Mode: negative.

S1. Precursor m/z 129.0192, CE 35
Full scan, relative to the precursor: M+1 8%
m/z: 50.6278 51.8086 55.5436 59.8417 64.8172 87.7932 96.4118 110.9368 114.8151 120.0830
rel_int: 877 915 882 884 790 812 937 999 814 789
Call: Ion formula probably C5H5O4-. This ion alone may not settle the call. Some main peaks are unassigned, so the spectrum may be mixed. It comes off at 88 s.

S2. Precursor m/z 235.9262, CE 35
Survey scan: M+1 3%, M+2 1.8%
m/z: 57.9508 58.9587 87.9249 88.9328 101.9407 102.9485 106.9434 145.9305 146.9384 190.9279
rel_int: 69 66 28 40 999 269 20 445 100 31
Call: Likely inorganic or metal-containing ion. It comes off at 88 s.

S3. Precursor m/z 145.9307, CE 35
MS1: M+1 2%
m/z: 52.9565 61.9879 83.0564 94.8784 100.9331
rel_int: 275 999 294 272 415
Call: Likely inorganic or metal-containing ion. It comes off at 89 s.

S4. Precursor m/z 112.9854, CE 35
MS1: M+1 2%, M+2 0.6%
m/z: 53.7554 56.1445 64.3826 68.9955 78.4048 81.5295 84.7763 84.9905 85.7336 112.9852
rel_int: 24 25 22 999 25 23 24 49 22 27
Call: [M-H]- of C2HF3O2, probably Trifluoroacetic acid, O=C(O)C(F)(F)F. It comes off at 90 s.
Possible structures for C2HF3O2 [M-H]- (probability): Trifluoroacetic acid, O=C(O)C(F)(F)F, p=0.81 | other, p=0.19
Fragment ions: 112.9852 precursor | 84.9905 CF3O- loss of CO | 68.9955 CF3- loss of CO2

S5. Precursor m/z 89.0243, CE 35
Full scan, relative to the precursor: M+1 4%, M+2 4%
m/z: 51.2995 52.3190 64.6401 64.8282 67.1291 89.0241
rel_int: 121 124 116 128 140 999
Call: Composition C3H5O3-; not identified further. This scan alone may not settle the call. It comes off at 91 s.

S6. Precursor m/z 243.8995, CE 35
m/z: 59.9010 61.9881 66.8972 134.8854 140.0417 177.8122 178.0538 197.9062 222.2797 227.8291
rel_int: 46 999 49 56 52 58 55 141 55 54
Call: Likely inorganic or metal-containing ion. This scan alone may not settle the call. It comes off at 91 s.

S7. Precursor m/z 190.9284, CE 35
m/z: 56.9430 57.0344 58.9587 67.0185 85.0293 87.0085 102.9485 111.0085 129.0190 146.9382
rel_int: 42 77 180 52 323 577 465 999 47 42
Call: Likely inorganic or metal-containing ion. The spectrum may be mixed. It comes off at 92 s.

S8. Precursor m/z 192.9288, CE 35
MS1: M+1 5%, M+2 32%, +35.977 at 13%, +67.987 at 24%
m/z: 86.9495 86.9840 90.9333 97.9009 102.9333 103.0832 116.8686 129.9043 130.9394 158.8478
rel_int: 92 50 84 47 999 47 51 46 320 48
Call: Likely inorganic or metal-containing ion. It comes off at 92 s.

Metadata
Sample origin: Vibrio cholerae
Instrument: Thermo Fusion Orbitrap
Material: bacterial cells
Strain: N16961 background
Method: rp neg
Project: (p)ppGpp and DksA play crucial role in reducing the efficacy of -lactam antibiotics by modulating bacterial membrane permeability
